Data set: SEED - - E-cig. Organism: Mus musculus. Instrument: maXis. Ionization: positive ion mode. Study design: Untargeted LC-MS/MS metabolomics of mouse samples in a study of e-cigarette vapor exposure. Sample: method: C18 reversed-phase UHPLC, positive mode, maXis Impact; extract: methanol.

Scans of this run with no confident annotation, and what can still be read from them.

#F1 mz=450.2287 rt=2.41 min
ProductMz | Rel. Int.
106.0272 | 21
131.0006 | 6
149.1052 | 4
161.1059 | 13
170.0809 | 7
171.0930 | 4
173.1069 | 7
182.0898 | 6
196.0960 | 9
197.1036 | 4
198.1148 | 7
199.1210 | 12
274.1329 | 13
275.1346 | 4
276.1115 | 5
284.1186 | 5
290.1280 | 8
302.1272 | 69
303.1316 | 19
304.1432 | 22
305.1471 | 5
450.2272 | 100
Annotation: Small ions: 161.1059 C10H13N2+, 149.1052 C9H13N2+.

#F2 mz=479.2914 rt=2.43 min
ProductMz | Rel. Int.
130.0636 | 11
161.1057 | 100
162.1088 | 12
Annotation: Small ions: 161.1057 C10H13N2+.

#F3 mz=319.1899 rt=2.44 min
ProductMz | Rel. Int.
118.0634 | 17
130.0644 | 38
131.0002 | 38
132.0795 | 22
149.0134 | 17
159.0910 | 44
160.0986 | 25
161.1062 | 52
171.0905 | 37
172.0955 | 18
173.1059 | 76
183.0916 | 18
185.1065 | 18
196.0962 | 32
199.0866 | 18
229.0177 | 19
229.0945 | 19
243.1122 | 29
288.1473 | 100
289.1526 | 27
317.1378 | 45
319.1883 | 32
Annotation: Losses from the precursor: CH5N to 288.1473. Small ions: 118.0634 C8H8N+.

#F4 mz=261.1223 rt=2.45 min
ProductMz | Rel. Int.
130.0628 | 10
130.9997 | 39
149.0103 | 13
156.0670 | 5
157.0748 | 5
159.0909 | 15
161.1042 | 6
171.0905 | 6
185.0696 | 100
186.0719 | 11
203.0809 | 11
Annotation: Probably not a sample metabolite as such: calcium adduct ion, CaC11H22N2ONa+. Estimated probability 0.53.

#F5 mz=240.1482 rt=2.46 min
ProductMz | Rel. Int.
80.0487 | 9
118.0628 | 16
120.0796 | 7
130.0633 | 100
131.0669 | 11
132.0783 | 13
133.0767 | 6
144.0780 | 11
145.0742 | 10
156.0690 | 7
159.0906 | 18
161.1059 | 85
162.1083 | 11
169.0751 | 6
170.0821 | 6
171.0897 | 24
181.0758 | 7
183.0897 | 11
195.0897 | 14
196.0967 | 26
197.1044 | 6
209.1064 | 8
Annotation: Likely formula C15H17N3 ([M+H]+, ion C15H18N3+). Estimated probability 0.82.
Peak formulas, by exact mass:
197.1044: C13H13N2+ (loss of C2H5N)
196.0967: C13H12N2+•
195.0897: C13H11N2+ (loss of C2H7N)
183.0897: C12H11N2+ (loss of C3H7N)
169.0751: C11H9N2+ (loss of C4H9N)
161.1059: C10H13N2+ (loss of C5H5N)
145.0742: C9H9N2+ (loss of C6H9N)
120.0796: C8H10N+ (loss of C7H8N2)
118.0628: C8H8N+ (loss of C7H10N2)
80.0487: C5H6N+ (loss of C10H12N2)

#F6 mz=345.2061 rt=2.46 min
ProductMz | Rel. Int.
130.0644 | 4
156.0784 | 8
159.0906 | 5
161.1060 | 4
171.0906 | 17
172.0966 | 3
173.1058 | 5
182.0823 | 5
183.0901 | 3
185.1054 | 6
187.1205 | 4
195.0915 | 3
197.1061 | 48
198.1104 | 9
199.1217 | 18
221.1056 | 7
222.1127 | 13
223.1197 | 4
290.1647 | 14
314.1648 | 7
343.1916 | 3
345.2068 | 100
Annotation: Probably not a sample metabolite as such: calcium adduct ion, CaC18H31N3O+. Estimated probability 0.51.

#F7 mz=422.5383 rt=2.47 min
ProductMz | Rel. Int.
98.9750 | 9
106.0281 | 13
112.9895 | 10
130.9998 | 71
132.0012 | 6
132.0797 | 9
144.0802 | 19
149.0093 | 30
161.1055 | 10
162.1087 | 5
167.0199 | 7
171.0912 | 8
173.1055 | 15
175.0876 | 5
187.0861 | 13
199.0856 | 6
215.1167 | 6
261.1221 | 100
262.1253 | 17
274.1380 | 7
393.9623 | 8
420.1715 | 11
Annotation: Small ions: 173.1055 C11H13N2+, 161.1055 C10H13N2+.

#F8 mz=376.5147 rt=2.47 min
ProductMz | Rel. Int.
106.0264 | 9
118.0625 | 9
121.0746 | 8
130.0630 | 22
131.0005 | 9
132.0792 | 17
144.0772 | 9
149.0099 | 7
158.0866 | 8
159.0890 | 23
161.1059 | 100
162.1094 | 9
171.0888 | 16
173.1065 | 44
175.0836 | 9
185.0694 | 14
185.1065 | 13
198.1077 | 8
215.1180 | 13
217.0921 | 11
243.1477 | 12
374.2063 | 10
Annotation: Small ions: 161.1059 C10H13N2+, 121.0746 C7H9N2+.
